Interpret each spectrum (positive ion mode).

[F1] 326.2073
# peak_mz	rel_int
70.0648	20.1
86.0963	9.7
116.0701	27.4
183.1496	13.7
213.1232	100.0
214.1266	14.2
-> [M+H]+ of C16H27N3O4; a weak lead is Ile-Pro-Pro, CCC(C)C(N)C(=O)N1CCCC1C(=O)N1CCCC1C(=O)O or something close to it. Class: Polypeptides. (p = 0.52). tR 2.1 min.
Ranked candidates for C16H27N3O4 [M+H]+: Ile-Pro-Pro, CCC(C)C(N)C(=O)N1CCCC1C(=O)N1CCCC1C(=O)O, p=0.34; Leu-Pro-Pro, CC(C)CC(N)C(=O)N1CCCC1C(=O)N1CCCC1C(=O)O, p=0.30; none of these, p=0.36
Assigned peaks: 70.0648 C4H8N+; 86.0963 C5H12N+; 116.0701 C5H10NO2+; 183.1496 C10H19N2O+; 213.1232 C10H17N2O3+

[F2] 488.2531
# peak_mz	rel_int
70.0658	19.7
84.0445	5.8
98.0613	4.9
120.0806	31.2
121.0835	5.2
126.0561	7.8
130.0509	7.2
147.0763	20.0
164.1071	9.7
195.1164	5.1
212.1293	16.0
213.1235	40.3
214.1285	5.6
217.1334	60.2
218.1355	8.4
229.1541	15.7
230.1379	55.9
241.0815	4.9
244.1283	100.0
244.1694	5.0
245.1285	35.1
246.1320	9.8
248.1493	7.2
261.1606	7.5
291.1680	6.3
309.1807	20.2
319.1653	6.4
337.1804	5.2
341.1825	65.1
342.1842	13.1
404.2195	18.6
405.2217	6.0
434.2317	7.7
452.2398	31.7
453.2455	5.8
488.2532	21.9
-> By mass alone: 164.1071 C10H14NO+, 147.0763 C5H11N2O3+, 120.0806 C8H10N+, 84.0445 C4H6NO+. Possible markers: 120.0806 (phenylalanine immonium). tR 2.1 min.

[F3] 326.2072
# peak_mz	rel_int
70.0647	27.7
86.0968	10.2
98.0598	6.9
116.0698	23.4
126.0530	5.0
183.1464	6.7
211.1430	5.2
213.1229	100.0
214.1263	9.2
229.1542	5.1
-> [M+H]+ of C16H27N3O4; a weak lead is Ile-Pro-Pro, CCC(C)C(N)C(=O)N1CCCC1C(=O)N1CCCC1C(=O)O or something close to it. Class: Polypeptides. (p = 0.52). tR 2.1 min.
Ranked candidates for C16H27N3O4 [M+H]+: Ile-Pro-Pro, CCC(C)C(N)C(=O)N1CCCC1C(=O)N1CCCC1C(=O)O, p=0.34; Leu-Pro-Pro, CC(C)CC(N)C(=O)N1CCCC1C(=O)N1CCCC1C(=O)O, p=0.30; none of these, p=0.36
Assigned peaks: 70.0647 C4H8N+; 86.0968 C5H12N+; 98.0598 C5H8NO+; 116.0698 C5H10NO2+; 211.1430 C11H19N2O2+; 213.1229 C10H17N2O3+; 229.1542 C11H21N2O3+ (C5H7NO lost)

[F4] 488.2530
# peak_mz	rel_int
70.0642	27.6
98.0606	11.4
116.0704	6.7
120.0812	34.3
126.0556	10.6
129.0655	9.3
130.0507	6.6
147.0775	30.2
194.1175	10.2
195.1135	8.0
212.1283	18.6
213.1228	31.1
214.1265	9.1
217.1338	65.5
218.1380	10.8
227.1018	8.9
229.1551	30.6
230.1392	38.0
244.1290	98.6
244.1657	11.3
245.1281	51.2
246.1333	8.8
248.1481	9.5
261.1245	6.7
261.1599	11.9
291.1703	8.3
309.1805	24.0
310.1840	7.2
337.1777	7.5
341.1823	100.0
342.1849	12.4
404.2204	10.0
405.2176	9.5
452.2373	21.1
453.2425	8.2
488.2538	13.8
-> By mass alone: 129.0655 C5H9N2O2+, 120.0812 C8H10N+, 116.0704 C5H10NO2+. Possible markers: 120.0812 (phenylalanine immonium). tR 2.1 min.

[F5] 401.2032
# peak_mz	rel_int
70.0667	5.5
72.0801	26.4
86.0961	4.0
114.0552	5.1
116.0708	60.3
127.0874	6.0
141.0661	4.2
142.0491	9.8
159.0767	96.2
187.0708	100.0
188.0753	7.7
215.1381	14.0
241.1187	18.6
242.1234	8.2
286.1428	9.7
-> C17H29N4O7+; most likely C17H28N4O7 as [M+H]+. No structure assigned. (p = 0.80). tR 2.1 min.
Assigned peaks: 72.0801 C4H10N+; 86.0961 C5H12N+; 114.0552 C5H8NO2+; 116.0708 C5H10NO2+; 141.0661 C6H9N2O2+; 142.0491 C6H8NO3+; 159.0767 C6H11N2O3+; 187.0708 C7H11N2O4+; 215.1381 C10H19N2O3+; 241.1187 C11H17N2O4+

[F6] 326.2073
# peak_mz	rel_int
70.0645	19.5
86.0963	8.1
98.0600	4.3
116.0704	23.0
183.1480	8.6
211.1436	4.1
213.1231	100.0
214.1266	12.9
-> [M+H]+ of C16H27N3O4; a weak lead is Ile-Pro-Pro, CCC(C)C(N)C(=O)N1CCCC1C(=O)N1CCCC1C(=O)O or something close to it. Class: Polypeptides. (p = 0.52). tR 2.2 min.
Ranked candidates for C16H27N3O4 [M+H]+: Ile-Pro-Pro, CCC(C)C(N)C(=O)N1CCCC1C(=O)N1CCCC1C(=O)O, p=0.34; Leu-Pro-Pro, CC(C)CC(N)C(=O)N1CCCC1C(=O)N1CCCC1C(=O)O, p=0.30; none of these, p=0.36
Assigned peaks: 70.0645 C4H8N+; 86.0963 C5H12N+; 98.0600 C5H8NO+; 116.0704 C5H10NO2+; 183.1480 C10H19N2O+; 211.1436 C11H19N2O2+; 213.1231 C10H17N2O3+

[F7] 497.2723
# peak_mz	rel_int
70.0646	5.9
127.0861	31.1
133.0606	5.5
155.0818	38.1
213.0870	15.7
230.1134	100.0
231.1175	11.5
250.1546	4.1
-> [M+H]+ of C22H36N6O7; a weak lead is CCC(C)C(NC(=O)C1CCCN1C(=O)CN)C(=O)N1CCCC1C(=O)NC(CC(N)=O)C(=O)O or something close to it. Class: Polypeptides. (p = 0.52). tR 2.3 min.
Ranked candidates for C22H36N6O7 [M+H]+: CCC(C)C(NC(=O)C1CCCN1C(=O)CN)C(=O)N1CCCC1C(=O)NC(CC(N)=O)C(=O)O, p=0.30; CC(C)CC(NC(=O)C1CCCN1C(=O)CN)C(=O)N1CCCC1C(=O)NC(CC(N)=O)C(=O)O (in silico), p=0.10; none of these, p=0.60
Assigned peaks: 70.0646 C4H8N+; 127.0861 C6H11N2O+; 133.0606 C4H9N2O3+; 155.0818 C7H11N2O2+; 230.1134 C9H16N3O4+; 250.1546 C13H20N3O2+

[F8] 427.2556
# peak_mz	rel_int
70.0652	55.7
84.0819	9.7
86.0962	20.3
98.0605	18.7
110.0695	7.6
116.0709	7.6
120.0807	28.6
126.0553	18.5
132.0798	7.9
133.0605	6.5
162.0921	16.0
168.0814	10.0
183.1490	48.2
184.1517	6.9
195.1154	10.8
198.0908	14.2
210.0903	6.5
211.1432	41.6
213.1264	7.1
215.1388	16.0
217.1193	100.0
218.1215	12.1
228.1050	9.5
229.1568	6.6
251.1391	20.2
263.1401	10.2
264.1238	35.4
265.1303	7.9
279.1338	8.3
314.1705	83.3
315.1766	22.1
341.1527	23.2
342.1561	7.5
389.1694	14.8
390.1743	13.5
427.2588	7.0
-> C20H35N4O6+; most likely C20H34N4O6 as [M+H]+. No structure assigned. Class: Polypeptides. This scan alone may not settle the call. (p = 0.84). tR 2.3 min.
Assigned peaks: 70.0652 C4H8N+; 86.0962 C5H12N+; 98.0605 C5H8NO+; 116.0709 C5H10NO2+; 120.0807 C8H10N+; 126.0553 C6H8NO2+; 132.0798 C9H10N+; 133.0605 C4H9N2O3+; 168.0814 C12H10N+; 183.1490 C10H19N2O+; 195.1154 C15H15+; 198.0908 C13H12NO+; 210.0903 C14H12NO+; 211.1432 C11H19N2O2+; 213.1264 C15H17O+; 215.1388 C10H19N2O3+; 251.1391 C13H19N2O3+; 263.1401 C17H17N3+•; 279.1338 C14H19N2O4+; 314.1705 C14H24N3O5+; 427.2588 precursor

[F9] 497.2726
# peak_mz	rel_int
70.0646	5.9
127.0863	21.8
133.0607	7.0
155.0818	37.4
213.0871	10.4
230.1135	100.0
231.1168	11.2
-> [M+H]+ of C22H36N6O7; a weak lead is CCC(C)C(NC(=O)C1CCCN1C(=O)CN)C(=O)N1CCCC1C(=O)NC(CC(N)=O)C(=O)O or something close to it. Class: Polypeptides. (p = 0.52). tR 2.3 min.
Ranked candidates for C22H36N6O7 [M+H]+: CCC(C)C(NC(=O)C1CCCN1C(=O)CN)C(=O)N1CCCC1C(=O)NC(CC(N)=O)C(=O)O, p=0.30; CC(C)CC(NC(=O)C1CCCN1C(=O)CN)C(=O)N1CCCC1C(=O)NC(CC(N)=O)C(=O)O (in silico), p=0.10; none of these, p=0.60
Assigned peaks: 70.0646 C4H8N+; 127.0863 C6H11N2O+; 133.0607 C4H9N2O3+; 155.0818 C7H11N2O2+; 230.1135 C9H16N3O4+

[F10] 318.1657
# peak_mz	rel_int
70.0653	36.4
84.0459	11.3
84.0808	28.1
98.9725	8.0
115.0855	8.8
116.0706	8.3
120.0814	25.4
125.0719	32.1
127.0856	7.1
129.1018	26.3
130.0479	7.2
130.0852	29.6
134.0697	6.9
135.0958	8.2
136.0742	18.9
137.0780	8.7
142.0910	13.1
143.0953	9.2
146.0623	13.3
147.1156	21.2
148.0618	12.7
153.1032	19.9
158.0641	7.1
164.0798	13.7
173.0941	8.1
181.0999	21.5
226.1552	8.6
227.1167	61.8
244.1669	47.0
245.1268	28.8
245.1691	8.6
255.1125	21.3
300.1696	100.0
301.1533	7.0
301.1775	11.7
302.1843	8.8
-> Ion formula probably C13H24N3O6+. This scan alone may not settle the call. tR 2.3 min.

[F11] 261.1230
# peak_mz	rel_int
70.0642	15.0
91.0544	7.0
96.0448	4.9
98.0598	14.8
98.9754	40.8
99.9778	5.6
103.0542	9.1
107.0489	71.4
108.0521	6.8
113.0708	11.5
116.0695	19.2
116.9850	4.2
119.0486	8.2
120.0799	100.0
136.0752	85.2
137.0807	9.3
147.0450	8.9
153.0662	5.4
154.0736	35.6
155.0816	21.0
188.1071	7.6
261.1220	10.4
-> Likely cyclo(tyrosyl-prolyl), O=C1NC(Cc2ccc(O)cc2)C(=O)N2CCCC12 or a close isomer (C14H16N2O3, [M+H]+). Class: Carboxylic acids and derivatives. (p = 0.87). tR 2.3 min.
Ranked candidates for C14H16N2O3 [M+H]+: cyclo(tyrosyl-prolyl), O=C1NC(Cc2ccc(O)cc2)C(=O)N2CCCC12, p=0.87; O=C1NC2CCCN(C2=O)C1Cc1ccc(O)cc1, p=0.05; none of these, p=0.08
Assigned peaks: 70.0642 C4H8N+; 91.0544 C7H7+; 96.0448 C5H6NO+; 98.0598 C5H8NO+; 103.0542 C8H7+; 107.0489 C7H7O+; 113.0708 C5H9N2O+; 116.0695 C5H10NO2+; 119.0486 C8H7O+; 120.0799 C8H10N+; 136.0752 C8H10NO+; 153.0662 C7H9N2O2+; 154.0736 C7H10N2O2+•; 155.0816 C7H11N2O2+; 188.1071 C12H14NO+ (C2H3NO2 lost); 261.1220 precursor

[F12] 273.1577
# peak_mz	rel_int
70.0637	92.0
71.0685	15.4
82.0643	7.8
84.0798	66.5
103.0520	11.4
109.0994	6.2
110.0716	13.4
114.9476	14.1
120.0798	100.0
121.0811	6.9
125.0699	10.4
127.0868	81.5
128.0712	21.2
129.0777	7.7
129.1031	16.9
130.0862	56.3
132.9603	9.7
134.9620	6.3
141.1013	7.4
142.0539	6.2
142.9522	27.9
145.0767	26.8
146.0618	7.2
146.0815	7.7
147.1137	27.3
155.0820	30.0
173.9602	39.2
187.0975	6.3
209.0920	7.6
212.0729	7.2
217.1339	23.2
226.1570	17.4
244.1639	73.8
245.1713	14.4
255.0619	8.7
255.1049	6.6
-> By mass alone: 130.0862 C6H12NO2+, 127.0868 C6H11N2O+, 120.0798 C8H10N+, 82.0643 C5H8N+. Possible markers: 120.0798 (phenylalanine immonium). tR 2.3 min.

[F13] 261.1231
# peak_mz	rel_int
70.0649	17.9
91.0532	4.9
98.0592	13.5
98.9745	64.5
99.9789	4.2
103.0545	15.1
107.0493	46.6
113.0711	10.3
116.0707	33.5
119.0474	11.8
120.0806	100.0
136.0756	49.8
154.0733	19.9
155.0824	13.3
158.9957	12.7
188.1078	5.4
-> Likely cyclo(tyrosyl-prolyl), O=C1NC(Cc2ccc(O)cc2)C(=O)N2CCCC12 or a close isomer (C14H16N2O3, [M+H]+). Class: Carboxylic acids and derivatives. (p = 0.86). tR 2.4 min.
Ranked candidates for C14H16N2O3 [M+H]+: cyclo(tyrosyl-prolyl), O=C1NC(Cc2ccc(O)cc2)C(=O)N2CCCC12, p=0.86; O=C1NC2CCCN(C2=O)C1Cc1ccc(O)cc1, p=0.05; none of these, p=0.09
Assigned peaks: 70.0649 C4H8N+; 91.0532 C7H7+; 98.0592 C5H8NO+; 103.0545 C8H7+; 107.0493 C7H7O+; 113.0711 C5H9N2O+; 116.0707 C5H10NO2+; 120.0806 C8H10N+; 136.0756 C8H10NO+; 154.0733 C7H10N2O2+•

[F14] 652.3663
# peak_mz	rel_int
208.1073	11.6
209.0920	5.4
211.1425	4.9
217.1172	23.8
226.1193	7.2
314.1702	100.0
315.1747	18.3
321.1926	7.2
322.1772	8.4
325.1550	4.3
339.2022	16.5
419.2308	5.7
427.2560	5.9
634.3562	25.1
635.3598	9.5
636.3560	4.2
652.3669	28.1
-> C30H50N7O9+; most likely C30H49N7O9 as [M+H]+. No structure assigned. Class: Polypeptides. (p = 0.89). tR 2.4 min.
Ranked candidates for C30H49N7O9 [M+H]+: CC(C)CC(NC(=O)C1CCCN1C(=O)C(N)CCC(N)=O)C(=O)N1CCCC1C(=O)N1CCCC1C(=O)NC(C(=O)O)C(C)O (in silico), p=0.13; none of these, p=0.87
Assigned peaks: 208.1073 C10H14N3O2+; 209.0920 C10H13N2O3+; 217.1172 C9H17N2O4+; 314.1702 C14H24N3O5+; 322.1772 C17H20N7+; 325.1550 C19H21N2O3+; 339.2022 C16H27N4O4+; 634.3562 C30H48N7O8+ (H2O lost); 652.3669 precursor

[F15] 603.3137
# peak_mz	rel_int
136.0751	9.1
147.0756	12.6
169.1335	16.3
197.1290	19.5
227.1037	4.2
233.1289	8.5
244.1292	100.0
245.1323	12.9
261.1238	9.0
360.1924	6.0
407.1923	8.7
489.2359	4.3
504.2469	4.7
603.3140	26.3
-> Likely CC(C)C(N)C(=O)N1CCCC1C(=O)NC(Cc1ccc(O)cc1)C(=O)N1CCCC1C(=O)NC(CCC(N)=O)C(=O)O or a close isomer (C29H42N6O8, [M+H]+). Class: Polypeptides. (p = 0.77). tR 2.4 min.
Ranked candidates for C29H42N6O8 [M+H]+: CC(C)C(N)C(=O)N1CCCC1C(=O)NC(Cc1ccc(O)cc1)C(=O)N1CCCC1C(=O)NC(CCC(N)=O)C(=O)O, p=0.77; none of these, p=0.23
Assigned peaks: 136.0751 C8H10NO+; 147.0756 C5H11N2O3+; 169.1335 C9H17N2O+; 197.1290 C10H17N2O2+; 227.1037 C11H11N6+; 233.1289 C13H17N2O2+; 244.1292 C10H18N3O4+; 261.1238 C14H17N2O3+; 407.1923 C19H27N4O6+; 603.3140 precursor

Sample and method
Organism: Pseudomonas aeruginosa
Mass spectrometer: impact
Sample: setting: static 24-well plate, 37 C; medium: LB; time: 72 h; strain: PAO1
Title: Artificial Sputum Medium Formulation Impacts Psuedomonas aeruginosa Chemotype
Keywords: artificial sputum medium, ASM, Biofilm
MassIVE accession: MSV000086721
